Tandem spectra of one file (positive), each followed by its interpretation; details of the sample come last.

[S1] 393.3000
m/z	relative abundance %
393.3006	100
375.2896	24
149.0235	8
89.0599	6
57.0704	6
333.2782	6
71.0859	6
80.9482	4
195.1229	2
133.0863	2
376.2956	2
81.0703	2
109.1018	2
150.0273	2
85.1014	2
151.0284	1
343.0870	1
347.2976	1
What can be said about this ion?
Likely formula C24H40O4 ([M+H]+, ion C24H41O4+). Eluted at 295 s.
Fragment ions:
393.3006: C24H41O4+ (precursor)
375.2896: C24H39O3+ (loss of H2O)
333.2782: C22H37O2+ (loss of C2H4O2)
149.0235: C8H5O3+
109.1018: C8H13+
85.1014: C6H13+
81.0703: C6H9+
71.0859: C5H11+
57.0704: C4H9+

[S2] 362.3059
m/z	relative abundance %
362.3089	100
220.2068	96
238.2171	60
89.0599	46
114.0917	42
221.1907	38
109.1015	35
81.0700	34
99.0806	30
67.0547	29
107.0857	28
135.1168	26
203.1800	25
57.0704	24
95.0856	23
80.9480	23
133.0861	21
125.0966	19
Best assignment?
Low-mass fragments fit 135.1168 C10H15+, 125.0966 C8H13O+, 114.0917 C6H12NO+, 109.1015 C8H13+, 107.0857 C8H11+, 95.0856 C7H11+, 89.0599 C4H9O2+, 81.0700 C6H9+, 67.0547 C5H7+, 57.0704 C4H9+. No formula scored well. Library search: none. Eluted at 295 s.

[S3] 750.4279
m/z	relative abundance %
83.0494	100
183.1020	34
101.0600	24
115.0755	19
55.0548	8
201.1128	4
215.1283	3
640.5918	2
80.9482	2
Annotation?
Likely formula C36H60O15 ([M+NH4]+, ion C36H64NO15+). This ion alone may not settle the call. Eluted at 299 s.
Fragment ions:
183.1020: C10H15O3+
115.0755: C6H11O2+
101.0600: C5H9O2+
83.0494: C5H7O+
55.0548: C4H7+

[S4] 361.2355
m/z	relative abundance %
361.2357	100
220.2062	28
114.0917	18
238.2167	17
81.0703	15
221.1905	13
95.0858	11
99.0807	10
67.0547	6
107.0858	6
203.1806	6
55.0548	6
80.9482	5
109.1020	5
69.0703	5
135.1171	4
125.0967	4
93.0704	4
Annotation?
Tentative composition C22H33O4+. This ion alone may not settle the call. Eluted at 294 s.
Fragment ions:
361.2357: C22H33O4+ (precursor)
221.1905: C15H25O+ (loss of C7H8O3)
203.1806: C15H23+ (loss of C7H10O4)
135.1171: C10H15+
125.0967: C8H13O+
109.1020: C8H13+
107.0858: C8H11+
99.0807: C6H11O+
95.0858: C7H11+
93.0704: C7H9+
81.0703: C6H9+
69.0703: C5H9+
67.0547: C5H7+
55.0548: C4H7+

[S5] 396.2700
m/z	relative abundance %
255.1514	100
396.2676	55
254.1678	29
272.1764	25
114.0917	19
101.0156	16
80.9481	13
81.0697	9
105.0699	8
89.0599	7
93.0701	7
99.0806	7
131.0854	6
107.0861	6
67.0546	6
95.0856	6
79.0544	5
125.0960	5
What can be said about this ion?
Low-mass fragments fit 131.0854 C10H11+, 114.0917 C6H12NO+, 107.0861 C8H11+, 105.0699 C8H9+, 95.0856 C7H11+, 93.0701 C7H9+, 89.0599 C4H9O2+, 81.0697 C6H9+, 79.0544 C6H7+, 67.0546 C5H7+. No formula scored well. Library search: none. Eluted at 300 s.

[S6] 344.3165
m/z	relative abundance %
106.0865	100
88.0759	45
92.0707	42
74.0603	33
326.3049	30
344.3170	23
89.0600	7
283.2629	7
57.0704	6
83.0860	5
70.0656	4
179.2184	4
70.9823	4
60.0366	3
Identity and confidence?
Likely N,N-bis(2-hydroxyethyl)hexadecanamide, CCCCCCCCCCCCCCCC(=O)N(CCO)CCO or a close isomer (C20H41NO3, [M+H]+). Eluted at 295 s.
Possible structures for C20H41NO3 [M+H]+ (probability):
N,N-bis(2-hydroxyethyl)hexadecanamide, CCCCCCCCCCCCCCCC(=O)N(CCO)CCO (74%)
none of these (26%)
Fragment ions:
344.3170: C20H42NO3+ (precursor)
326.3049: C20H40NO2+ (loss of H2O)
283.2629: C18H35O2+ (loss of C2H7NO)
106.0865: C4H12NO2+
92.0707: C3H10NO2+
88.0759: C4H10NO+
83.0860: C6H11+
74.0603: C3H8NO+
70.0656: C4H8N+
57.0704: C4H9+

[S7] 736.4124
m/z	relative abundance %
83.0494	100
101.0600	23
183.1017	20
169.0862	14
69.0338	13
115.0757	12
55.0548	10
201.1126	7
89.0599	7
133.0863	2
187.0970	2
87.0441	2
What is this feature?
Tentative composition C35H62NO15+. Eluted at 290 s.
Fragment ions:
201.1126: C10H17O4+
183.1017: C10H15O3+
169.0862: C9H13O3+
115.0757: C6H11O2+
101.0600: C5H9O2+
89.0599: C4H9O2+
83.0494: C5H7O+
69.0338: C4H5O+
55.0548: C4H7+

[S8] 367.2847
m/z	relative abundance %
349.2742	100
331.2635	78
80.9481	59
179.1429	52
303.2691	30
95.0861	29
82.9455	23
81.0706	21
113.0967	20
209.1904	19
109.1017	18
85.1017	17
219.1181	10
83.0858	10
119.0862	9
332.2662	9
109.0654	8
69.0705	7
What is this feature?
Likely formula C22H38O4 ([M+H]+, ion C22H39O4+). Eluted at 291 s.
Fragment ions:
349.2742: C22H37O3+ (loss of H2O)
331.2635: C22H35O2+ (loss of 2 H2O)
303.2691: C21H35O+ (loss of CH2O2 + H2O)
209.1904: C14H25O+ (loss of C8H14O3)
179.1429: C12H19O+ (loss of C10H20O3)
119.0862: C9H11+
113.0967: C7H13O+
109.1017: C8H13+
109.0654: C7H9O+
95.0861: C7H11+
85.1017: C6H13+
83.0858: C6H11+
81.0706: C6H9+
69.0705: C5H9+

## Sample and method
Source given for the study: environmental samples
MS platform: Q Exactive
Preparation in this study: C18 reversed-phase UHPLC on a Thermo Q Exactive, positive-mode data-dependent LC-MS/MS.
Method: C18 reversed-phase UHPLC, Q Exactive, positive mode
Project: EMP 500 Metabolomics
